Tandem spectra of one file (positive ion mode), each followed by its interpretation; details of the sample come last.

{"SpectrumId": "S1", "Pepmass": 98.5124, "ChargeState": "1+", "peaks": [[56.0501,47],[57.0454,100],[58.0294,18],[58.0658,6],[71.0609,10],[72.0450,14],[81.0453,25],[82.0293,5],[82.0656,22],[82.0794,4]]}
Unassigned. RT 15.9 min.

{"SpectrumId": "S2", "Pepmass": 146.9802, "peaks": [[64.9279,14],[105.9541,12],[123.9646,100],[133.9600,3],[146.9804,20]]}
Probably not a sample metabolite as such: magnesium adduct ion, MgC2H4N2O2Cl+. RT 16.2 min.

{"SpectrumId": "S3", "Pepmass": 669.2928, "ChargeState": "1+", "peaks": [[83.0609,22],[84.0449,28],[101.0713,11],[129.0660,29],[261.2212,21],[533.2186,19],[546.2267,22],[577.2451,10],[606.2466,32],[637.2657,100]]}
Ion C37H41N4O8+, likely [M+H]+ of C37H40N4O8; structure open. Class: Tetrapyrroles and derivatives. A better scan would help confirm this. RT 16.3 min.
Annotated peaks: 83.0609: C4H7N2+; 84.0449: C4H6NO+; 101.0713: C4H9N2O+; 129.0660: C5H9N2O2+; 261.2212: C18H29O+; 577.2451: C34H33N4O5+ (loss of C3H8O3); 606.2466: C35H34N4O6+•; 637.2657: C36H37N4O7+ (loss of CH4O)

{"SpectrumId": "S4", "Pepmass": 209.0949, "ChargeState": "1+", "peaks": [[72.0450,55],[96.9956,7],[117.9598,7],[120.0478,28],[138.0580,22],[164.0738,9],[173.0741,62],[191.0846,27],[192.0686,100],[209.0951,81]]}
Tentative composition C7H17N2O3S+. The call may need more than this one scan. RT 16.1 min.
Annotated peaks: 72.0450: C3H6NO+ (loss of C4H11NO2S); 96.9956: CH5O3S+ (loss of C6H12N2); 120.0478: C4H10NOS+ (loss of C3H7NO2); 138.0580: C4H12NO2S+ (loss of C3H5NO); 164.0738: C6H14NO2S+ (loss of CH3NO); 173.0741: C7H13N2OS+ (loss of 2 H2O); 191.0846: C7H15N2O2S+ (loss of H2O); 192.0686: C7H14NO3S+ (loss of NH3); 209.0951: C7H17N2O3S+ precursor

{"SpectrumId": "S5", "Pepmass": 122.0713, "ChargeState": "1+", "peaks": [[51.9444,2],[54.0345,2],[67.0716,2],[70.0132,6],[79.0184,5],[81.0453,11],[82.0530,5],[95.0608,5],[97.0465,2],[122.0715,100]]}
Ion formula C6H8N3+; adduct and structure open. A better scan would help confirm this. RT 16.2 min.
Annotated peaks: 54.0345: C3H4N+ (loss of C3H4N2); 81.0453: C4H5N2+ (loss of C2H3N); 95.0608: C5H7N2+ (loss of HCN); 122.0715: C6H8N3+ precursor

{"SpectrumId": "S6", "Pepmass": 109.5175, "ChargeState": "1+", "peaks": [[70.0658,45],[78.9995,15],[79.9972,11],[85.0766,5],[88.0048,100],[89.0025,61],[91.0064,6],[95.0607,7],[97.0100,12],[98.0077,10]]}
No confident match or formula. RT 16.2 min.

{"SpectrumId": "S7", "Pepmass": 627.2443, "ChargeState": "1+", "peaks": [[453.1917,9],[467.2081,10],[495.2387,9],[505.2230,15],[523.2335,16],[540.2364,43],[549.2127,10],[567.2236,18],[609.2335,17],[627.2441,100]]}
Ion C34H35N4O8+, likely [M+H]+ of C34H34N4O8; structure open. RT 16.1 min.

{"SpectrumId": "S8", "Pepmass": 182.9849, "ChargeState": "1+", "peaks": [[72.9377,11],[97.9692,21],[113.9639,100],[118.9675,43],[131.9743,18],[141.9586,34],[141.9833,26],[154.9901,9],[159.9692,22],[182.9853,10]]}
Probably not a sample metabolite as such: iron adduct ion, FeC5H7N2O2+. RT 16.1 min.

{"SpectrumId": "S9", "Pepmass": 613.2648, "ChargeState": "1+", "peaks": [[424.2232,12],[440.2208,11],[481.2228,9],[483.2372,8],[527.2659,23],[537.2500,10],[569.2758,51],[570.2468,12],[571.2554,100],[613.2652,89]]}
Mass differences fit C2H2O to 571.2554, CO2 to 569.2758, C3H2O3 to 527.2659. Formula candidates: C34H37N4O7+ (score 0.08, explains 100%). RT 16.2 min.

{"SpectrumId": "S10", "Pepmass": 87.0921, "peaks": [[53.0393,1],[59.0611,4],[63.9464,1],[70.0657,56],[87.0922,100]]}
Ion C4H11N2+, likely [M+H]+ of C4H10N2; structure open. RT 16.3 min.
Annotated peaks: 59.0611: C2H7N2+ (loss of C2H4); 70.0657: C4H8N+ (loss of NH3); 87.0922: C4H11N2+ precursor

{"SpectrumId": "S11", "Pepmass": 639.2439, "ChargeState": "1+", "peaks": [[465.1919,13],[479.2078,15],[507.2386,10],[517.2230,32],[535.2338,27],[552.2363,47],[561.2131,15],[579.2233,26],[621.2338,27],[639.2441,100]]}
Ion C35H35N4O8+, likely [M+H]+ of C35H34N4O8; structure open. Class: Tetrapyrroles and derivatives. RT 16.3 min.
Annotated peaks: 561.2131: C33H29N4O5+ (loss of C2H6O3); 579.2233: C33H31N4O6+ (loss of C2H4O2); 621.2338: C35H33N4O7+ (loss of H2O); 639.2441: C35H35N4O8+ precursor

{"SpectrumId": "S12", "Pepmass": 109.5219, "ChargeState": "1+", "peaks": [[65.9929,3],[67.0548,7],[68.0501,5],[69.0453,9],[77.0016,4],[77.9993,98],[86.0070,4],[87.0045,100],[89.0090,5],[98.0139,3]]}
No confident match or formula. RT 16.2 min.

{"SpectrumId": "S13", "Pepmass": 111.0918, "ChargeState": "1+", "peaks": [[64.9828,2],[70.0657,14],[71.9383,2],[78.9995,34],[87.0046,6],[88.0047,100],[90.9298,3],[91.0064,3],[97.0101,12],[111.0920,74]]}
Ion formula C6H11N2+; adduct and structure open. A better scan would help confirm this. Much of the strong signal is not assigned to this ion. RT 15.9 min.

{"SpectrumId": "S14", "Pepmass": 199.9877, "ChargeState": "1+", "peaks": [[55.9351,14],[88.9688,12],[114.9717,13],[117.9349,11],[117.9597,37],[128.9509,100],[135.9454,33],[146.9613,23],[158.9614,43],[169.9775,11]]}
Likely inorganic or metal-containing ion. RT 16.3 min.

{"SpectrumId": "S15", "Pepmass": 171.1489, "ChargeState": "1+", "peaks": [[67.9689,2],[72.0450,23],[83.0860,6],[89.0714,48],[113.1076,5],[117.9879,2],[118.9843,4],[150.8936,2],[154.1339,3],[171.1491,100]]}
Ion C9H19N2O+, likely [M+H]+ of C9H18N2O; structure open. RT 16.0 min.
Candidates for C9H18N2O [M+H]+, with the chance of each: 3-Cyclohexyl-1,1-dimethylurea, CN(C)C(=O)NC1CCCCC1, p=14%; something else, p=86%
Annotated peaks: 72.0450: C3H6NO+ (loss of C6H13N); 83.0860: C6H11+ (loss of C3H8N2O); 89.0714: C3H9N2O+ (loss of C6H10); 113.1076: C6H13N2+ (loss of C3H6O); 171.1491: C9H19N2O+ precursor

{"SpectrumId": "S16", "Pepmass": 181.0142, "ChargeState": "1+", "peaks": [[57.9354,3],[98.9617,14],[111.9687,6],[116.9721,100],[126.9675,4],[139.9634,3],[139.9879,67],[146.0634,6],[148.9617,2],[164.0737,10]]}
Likely inorganic or metal-containing ion. RT 16.0 min.

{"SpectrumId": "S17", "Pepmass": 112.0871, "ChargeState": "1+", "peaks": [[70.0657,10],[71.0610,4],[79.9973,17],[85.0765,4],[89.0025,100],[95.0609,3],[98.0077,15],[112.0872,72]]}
Ion C5H10N3+, likely [M+H]+ of C5H9N3; structure open. Much of the strong signal is not assigned to this ion. RT 16.0 min.

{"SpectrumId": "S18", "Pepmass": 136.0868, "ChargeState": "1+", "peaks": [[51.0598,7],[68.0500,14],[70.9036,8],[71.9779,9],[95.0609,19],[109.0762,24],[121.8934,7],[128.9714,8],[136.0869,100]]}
Ion formula C7H10N3+; adduct and structure open. A better scan would help confirm this. RT 16.3 min.
Annotated peaks: 68.0500: C4H6N+ (loss of C3H4N2); 95.0609: C5H7N2+ (loss of C2H3N); 109.0762: C6H9N2+ (loss of HCN); 136.0869: C7H10N3+ precursor

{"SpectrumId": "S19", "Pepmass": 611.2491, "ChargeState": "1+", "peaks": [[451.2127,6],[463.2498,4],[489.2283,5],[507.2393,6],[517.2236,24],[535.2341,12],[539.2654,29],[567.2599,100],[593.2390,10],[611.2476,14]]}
Ion C34H35N4O7+, likely [M+H]+ of C34H34N4O7; structure open. Class: Tetrapyrroles and derivatives. RT 16.0 min.
Annotated peaks: 535.2341: C32H31N4O4+ (loss of C2H4O3); 539.2654: C32H35N4O4+ (loss of C2O3); 567.2599: C33H35N4O5+ (loss of CO2); 593.2390: C34H33N4O6+ (loss of H2O); 611.2476: C34H35N4O7+ precursor

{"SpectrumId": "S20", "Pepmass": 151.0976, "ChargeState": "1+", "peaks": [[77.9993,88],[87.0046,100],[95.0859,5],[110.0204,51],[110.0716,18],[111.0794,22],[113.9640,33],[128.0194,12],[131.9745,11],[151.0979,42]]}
Ion formula C7H11N4+; adduct and structure open. This ion alone may not settle the call. Much of the strong signal is not assigned to this ion. RT 16.0 min.

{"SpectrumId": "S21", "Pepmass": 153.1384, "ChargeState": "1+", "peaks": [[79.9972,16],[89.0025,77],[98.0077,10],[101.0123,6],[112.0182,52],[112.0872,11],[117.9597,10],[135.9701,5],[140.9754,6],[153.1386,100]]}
Tentative composition C9H17N2+. This ion alone may not settle the call. Much of the strong signal is not assigned to this ion. RT 16.2 min.

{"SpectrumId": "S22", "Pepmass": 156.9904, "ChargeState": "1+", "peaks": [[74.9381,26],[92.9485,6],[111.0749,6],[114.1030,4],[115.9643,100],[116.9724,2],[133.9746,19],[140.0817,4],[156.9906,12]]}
Likely inorganic or metal-containing ion. RT 16.0 min.

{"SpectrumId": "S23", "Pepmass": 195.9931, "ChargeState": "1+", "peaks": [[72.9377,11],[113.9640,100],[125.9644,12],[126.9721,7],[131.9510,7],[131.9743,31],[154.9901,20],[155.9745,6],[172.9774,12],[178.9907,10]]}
Likely inorganic or metal-containing ion. RT 16.0 min.

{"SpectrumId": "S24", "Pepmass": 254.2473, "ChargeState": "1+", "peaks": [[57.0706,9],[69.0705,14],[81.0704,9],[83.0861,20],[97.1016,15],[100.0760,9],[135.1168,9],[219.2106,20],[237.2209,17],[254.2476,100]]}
Ion C16H32NO+, likely [M+H]+ of C16H31NO; structure open. Class: Fatty Acyls. RT 16.0 min.
Annotated peaks: 57.0706: C4H9+ (loss of C12H23NO); 69.0705: C5H9+ (loss of C11H23NO); 81.0704: C6H9+ (loss of C10H23NO); 83.0861: C6H11+ (loss of C10H21NO); 97.1016: C7H13+ (loss of C9H19NO); 100.0760: C5H10NO+ (loss of C11H22); 135.1168: C10H15+ (loss of C6H17NO); 219.2106: C16H27+ (loss of H2O + NH3); 254.2476: C16H32NO+ precursor

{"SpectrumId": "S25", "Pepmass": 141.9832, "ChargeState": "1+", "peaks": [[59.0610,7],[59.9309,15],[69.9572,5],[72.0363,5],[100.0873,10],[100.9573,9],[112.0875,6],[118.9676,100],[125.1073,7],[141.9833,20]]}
Unknown. RT 15.9 min.

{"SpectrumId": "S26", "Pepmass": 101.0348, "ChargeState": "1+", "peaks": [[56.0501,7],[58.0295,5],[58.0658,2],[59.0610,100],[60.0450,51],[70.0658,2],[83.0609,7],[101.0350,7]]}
Tentative composition C3H5N2O2+. Much of the strong signal is not assigned to this ion. RT 16.3 min.

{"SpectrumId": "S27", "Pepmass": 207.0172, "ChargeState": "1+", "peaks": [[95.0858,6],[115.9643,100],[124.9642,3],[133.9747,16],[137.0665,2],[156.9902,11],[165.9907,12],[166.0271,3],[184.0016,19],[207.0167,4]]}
Likely inorganic or metal-containing ion. RT 16.0 min.

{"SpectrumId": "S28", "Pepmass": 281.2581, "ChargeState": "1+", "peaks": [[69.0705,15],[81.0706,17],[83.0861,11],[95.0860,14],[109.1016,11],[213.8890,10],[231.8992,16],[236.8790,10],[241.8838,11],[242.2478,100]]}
Tentative composition C17H33N2O+. RT 16.3 min.
Annotated peaks: 69.0705: C5H9+; 81.0706: C6H9+; 83.0861: C6H11+ (loss of C11H22N2O); 95.0860: C7H11+ (loss of C10H22N2O); 109.1016: C8H13+ (loss of C9H20N2O); 242.2478: C15H32NO+ (loss of C2HN)

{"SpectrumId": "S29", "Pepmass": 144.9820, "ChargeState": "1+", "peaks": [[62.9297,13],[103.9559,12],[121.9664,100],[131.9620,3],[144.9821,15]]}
Likely inorganic or metal-containing ion. RT 16.0 min.

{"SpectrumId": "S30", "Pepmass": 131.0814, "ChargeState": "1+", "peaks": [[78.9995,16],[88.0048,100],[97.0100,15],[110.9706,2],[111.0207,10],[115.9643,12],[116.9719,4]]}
Tentative composition C5H11N2O2+. This ion alone may not settle the call. Much of the strong signal is not assigned to this ion. RT 16.2 min.

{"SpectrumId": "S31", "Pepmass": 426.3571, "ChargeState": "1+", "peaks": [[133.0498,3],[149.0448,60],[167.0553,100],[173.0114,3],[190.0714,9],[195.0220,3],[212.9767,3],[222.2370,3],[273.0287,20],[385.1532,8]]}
Likely siloxane background ion. RT 16.0 min.

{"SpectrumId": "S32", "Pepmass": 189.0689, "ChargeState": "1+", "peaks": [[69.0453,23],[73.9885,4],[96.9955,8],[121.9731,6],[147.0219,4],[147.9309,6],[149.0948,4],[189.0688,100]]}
Mass differences fit C3H6 to 147.0219. Small ions: 69.0453 C3H5N2+. RT 16.1 min.

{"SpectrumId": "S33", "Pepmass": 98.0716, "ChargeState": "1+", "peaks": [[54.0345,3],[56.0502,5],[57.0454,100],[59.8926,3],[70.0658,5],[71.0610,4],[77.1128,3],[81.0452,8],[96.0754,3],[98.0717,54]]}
Formula candidates: C4H8N3+ (score 0.85, explains 76%). Top candidate: [M+H]+ of C4H7N3. If C4H8N3+: fragments: 81.0452 C4H5N2+, 71.0610 C3H7N2+, 57.0454 C2H5N2+, 56.0502 C3H6N+. RT 16.2 min.

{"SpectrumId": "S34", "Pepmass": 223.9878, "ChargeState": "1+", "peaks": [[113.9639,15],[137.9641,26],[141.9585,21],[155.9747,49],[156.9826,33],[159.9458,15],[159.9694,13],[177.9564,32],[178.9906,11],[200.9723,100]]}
Likely inorganic or metal-containing ion. RT 16.3 min.

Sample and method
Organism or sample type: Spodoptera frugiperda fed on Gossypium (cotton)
MS platform: Q Exactive
Preparation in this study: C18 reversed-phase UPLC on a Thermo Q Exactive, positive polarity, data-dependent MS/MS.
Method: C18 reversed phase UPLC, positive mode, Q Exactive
Material: larval faeces
Project: Massive Cotton pos gutcontent faeces
